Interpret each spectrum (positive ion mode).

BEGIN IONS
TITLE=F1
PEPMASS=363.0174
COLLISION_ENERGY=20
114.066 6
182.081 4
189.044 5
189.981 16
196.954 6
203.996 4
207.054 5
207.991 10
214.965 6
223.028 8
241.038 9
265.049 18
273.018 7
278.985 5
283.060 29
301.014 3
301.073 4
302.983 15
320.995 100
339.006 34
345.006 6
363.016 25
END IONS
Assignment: Precursor loses SO3 to 283.060. By mass alone: 114.066 C4H8N3O+. Formula: undetermined. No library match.

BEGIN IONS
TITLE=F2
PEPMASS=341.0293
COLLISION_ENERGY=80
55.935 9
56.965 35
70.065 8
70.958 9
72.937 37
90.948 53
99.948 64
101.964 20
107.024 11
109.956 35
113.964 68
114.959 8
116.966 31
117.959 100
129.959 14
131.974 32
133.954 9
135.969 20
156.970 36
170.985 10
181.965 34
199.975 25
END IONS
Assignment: Likely inorganic or metal-containing ion.

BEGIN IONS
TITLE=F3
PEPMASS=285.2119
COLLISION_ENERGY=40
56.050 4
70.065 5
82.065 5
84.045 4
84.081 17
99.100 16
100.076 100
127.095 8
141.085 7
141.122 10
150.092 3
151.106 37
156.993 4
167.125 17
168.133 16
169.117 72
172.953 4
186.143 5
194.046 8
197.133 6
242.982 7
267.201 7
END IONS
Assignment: By mass alone: 84.081 C5H10N+. Formula: undetermined. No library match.

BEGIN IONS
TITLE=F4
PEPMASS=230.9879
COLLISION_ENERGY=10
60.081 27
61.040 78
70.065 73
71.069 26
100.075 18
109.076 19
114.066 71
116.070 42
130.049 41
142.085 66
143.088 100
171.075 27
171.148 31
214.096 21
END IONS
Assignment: Formula: undetermined. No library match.

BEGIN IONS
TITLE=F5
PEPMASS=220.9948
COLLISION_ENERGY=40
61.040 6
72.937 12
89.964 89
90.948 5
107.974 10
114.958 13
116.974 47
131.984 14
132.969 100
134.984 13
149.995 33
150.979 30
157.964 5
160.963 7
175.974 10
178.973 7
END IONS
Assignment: Likely inorganic or metal-containing ion.

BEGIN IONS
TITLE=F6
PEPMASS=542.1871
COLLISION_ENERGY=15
68.102 3
83.924 2
109.850 4
136.075 4 C8H10NO+
165.055 4
182.081 100 C9H12NO3+
243.832 4
263.988 4
286.017 4
322.804 4
339.205 4
401.169 4
418.947 4
434.745 4
526.638 4
END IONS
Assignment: Tentative composition C24H32NO13+.

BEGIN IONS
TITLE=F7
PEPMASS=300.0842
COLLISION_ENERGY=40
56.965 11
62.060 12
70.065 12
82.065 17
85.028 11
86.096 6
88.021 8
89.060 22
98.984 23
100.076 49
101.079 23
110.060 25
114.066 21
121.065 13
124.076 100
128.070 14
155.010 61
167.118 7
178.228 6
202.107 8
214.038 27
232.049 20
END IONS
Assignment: By mass alone: 167.118 C9H15N2O+, 128.070 C6H10NO2+, 124.076 C7H10NO+, 121.065 C8H9O+, 114.066 C4H8N3O+, 110.060 C6H8NO+, 100.076 C5H10NO+, 89.060 C4H9O2+, 86.096 C5H12N+, 85.028 C4H5O2+, 82.065 C5H8N+, 70.065 C4H8N+, 62.060 C2H8NO+. Tentative formulas, best first: C9H19NO8P+ (66% of fragment height). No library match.

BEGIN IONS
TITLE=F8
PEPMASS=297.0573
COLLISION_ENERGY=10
61.039 2
122.027 1 C3H8NO2S+
134.027 1 C4H8NO2S+
136.061 2 C4H10NO4+
164.037 2 C5H10NO3S+
173.092 1 C7H13N2O3+
176.037 14 C6H10NO3S+
178.053 2 C6H12NO3S+
179.031 1 C5H11N2OS2+
197.041 2 C5H13N2O2S2+
207.036 8
216.019 1
234.025 1 C8H12NO3S2+ (loss of CH5NO2)
251.052 5 C8H15N2O3S2+ (loss of CH2O2)
261.036 1 C9H13N2O3S2+ (loss of 2 H2O)
269.046 1
278.150 1
279.020 4
279.047 2 C9H15N2O4S2+ (loss of H2O)
279.095 2
279.232 2
297.057 100 precursor
END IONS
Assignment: Ion C9H17N2O5S2+, likely [M+H]+ of C9H16N2O5S2; structure open. Likely class: Carboxylic acids and derivatives. A better scan would help confirm this.

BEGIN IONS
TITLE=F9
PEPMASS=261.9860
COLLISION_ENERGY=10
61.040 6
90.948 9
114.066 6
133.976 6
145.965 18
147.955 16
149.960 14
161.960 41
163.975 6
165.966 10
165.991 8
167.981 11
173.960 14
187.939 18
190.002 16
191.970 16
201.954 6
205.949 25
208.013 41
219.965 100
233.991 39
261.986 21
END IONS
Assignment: Likely inorganic or metal-containing ion.

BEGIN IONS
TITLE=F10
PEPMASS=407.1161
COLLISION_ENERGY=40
62.063 3
84.044 5
84.081 5
101.964 3
105.874 3
110.071 6
136.075 4
141.052 12 C5H10NaO3+
158.974 7
186.990 5
194.092 4
202.836 2
220.027 4
229.018 5
231.084 100 C8H16NaO6+
233.008 4
259.962 4
263.937 3
288.075 4
303.007 4
323.305 4
362.669 3
END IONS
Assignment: Ion C14H24NaO12+, likely [M+Na]+ of C14H24O12; structure open.

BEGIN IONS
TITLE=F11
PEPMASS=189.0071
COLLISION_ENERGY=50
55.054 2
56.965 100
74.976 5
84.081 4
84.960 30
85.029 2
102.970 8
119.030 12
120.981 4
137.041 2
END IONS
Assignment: Likely inorganic or metal-containing ion.

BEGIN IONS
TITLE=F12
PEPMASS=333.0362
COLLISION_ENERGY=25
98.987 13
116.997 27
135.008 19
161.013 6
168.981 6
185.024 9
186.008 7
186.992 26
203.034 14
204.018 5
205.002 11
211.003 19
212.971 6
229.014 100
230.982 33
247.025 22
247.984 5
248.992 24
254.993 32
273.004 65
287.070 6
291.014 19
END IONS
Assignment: Likely metal adduct ion.

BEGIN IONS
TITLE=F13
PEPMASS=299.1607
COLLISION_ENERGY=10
100.076 2 C5H10NO+
124.076 20 C7H10NO+
129.103 2 C6H13N2O+
130.050 1
142.050 2 C6H8NO3+
167.056 1
169.134 1
212.988 3
227.014 2
231.010 1
239.032 1
245.025 1
253.030 1
253.196 2
255.018 1
257.043 1
269.150 3 C13H21N2O4+ (loss of CH2O)
271.029 1
280.997 1
281.150 9 C14H21N2O4+ (loss of H2O)
282.074 1
299.161 100 precursor
END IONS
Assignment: Tentative composition C14H23N2O5+.

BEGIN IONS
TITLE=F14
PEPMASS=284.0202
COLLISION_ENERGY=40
57.070 9 C4H9+
70.065 9 C4H8N+
84.081 6 C5H10N+
88.076 8
89.060 16 C4H9O2+
102.091 5
113.059 16
114.066 19
120.012 4 C3H6NO2S+
134.097 47
135.100 41
136.076 4 C8H10NO+
152.057 15
158.058 32 C8H9NNaO+
187.037 100 C9H8NaO3+ (loss of H3NO3S)
192.051 4
204.063 32 C9H11NNaO3+ (loss of SO3)
210.061 4
211.132 6
212.139 12
256.013 8
274.023 10
END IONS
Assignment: Ion C9H11NNaO6S+, likely [M+Na]+ of C9H11NO6S; structure open. A better scan would help confirm this.
Ranked candidates for C9H11NO6S [M+Na]+: tyrosine O-sulfate, NC(Cc1ccc(OS(=O)(=O)O)cc1)C(=O)O: 19% | N-sulfotyrosine, O=C(O)C(Cc1ccc(O)cc1)NS(=O)(=O)O: 4% | something else: 77%

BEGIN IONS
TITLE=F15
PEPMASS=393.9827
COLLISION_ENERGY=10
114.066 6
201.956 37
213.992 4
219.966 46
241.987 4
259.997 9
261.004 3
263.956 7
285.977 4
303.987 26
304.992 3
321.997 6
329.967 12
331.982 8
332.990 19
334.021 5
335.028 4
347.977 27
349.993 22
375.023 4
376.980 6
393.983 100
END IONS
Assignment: Precursor loses CO2 to 349.993, CH2O2 to 347.977, CH2O2 + H2O to 329.967. Tentative formulas, best first: C10H8N3O12S+ (87% of fragment height). Top candidate: [M+H]+ of C10H7N3O12S. Assuming C10H8N3O12S+: fragments: 349.993 C9H8N3O10S+, 347.977 C9H6N3O10S+, 331.982 C9H6N3O9S+, 321.997 C8H8N3O9S+, 303.987 C8H6N3O8S+, 259.997 C7H6N3O6S+, 241.987 C7H4N3O5S+, 219.966 C4H2N3O6S+, 213.992 C6H4N3O4S+, 201.956 C4N3O5S+. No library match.

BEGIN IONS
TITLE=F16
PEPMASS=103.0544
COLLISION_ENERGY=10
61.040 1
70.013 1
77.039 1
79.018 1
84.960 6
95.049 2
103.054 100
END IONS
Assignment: By mass alone: 77.039 C6H5+. Formula: undetermined. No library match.

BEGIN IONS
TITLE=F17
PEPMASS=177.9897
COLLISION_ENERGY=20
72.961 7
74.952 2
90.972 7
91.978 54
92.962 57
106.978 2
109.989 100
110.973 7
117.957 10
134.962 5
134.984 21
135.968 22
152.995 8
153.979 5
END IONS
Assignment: Likely inorganic or metal-containing ion.

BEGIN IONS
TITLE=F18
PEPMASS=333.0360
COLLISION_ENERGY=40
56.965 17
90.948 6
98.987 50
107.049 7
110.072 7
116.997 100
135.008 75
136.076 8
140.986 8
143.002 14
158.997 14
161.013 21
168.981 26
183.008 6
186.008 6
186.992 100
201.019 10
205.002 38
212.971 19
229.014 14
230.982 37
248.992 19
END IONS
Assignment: By mass alone: 110.072 C5H8N3+, 107.049 C7H7O+. Formula: undetermined. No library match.

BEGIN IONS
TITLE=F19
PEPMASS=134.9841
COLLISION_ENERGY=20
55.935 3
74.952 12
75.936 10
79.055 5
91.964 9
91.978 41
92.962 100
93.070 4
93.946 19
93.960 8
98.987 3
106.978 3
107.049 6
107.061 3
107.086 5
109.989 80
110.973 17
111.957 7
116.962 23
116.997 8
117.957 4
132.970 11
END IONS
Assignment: Likely inorganic or metal-containing ion.

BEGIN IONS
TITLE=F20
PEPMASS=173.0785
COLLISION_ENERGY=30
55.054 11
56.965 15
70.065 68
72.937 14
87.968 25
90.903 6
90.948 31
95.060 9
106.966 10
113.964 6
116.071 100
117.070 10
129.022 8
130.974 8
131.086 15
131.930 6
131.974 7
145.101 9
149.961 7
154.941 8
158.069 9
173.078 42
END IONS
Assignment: By mass alone: 116.071 C5H10NO2+, 95.060 C5H7N2+, 70.065 C4H8N+. Formula: undetermined. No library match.

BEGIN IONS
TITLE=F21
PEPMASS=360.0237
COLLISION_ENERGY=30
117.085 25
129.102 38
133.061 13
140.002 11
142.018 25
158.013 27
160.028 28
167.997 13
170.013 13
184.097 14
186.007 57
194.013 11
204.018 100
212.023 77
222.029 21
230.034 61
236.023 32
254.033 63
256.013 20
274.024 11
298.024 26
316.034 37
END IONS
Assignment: Precursor loses CO2 to 316.034, C3H2O3 to 274.024. By mass alone: 129.102 C6H13N2O+. Formula: undetermined. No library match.

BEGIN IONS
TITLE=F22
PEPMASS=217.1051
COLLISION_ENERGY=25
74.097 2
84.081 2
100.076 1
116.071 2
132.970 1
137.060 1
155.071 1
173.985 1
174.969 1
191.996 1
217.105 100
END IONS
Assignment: By mass alone: 100.076 C5H10NO+, 84.081 C5H10N+, 74.097 C4H12N+. Formula: undetermined. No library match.

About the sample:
Source given for the study: Homo sapiens
Study: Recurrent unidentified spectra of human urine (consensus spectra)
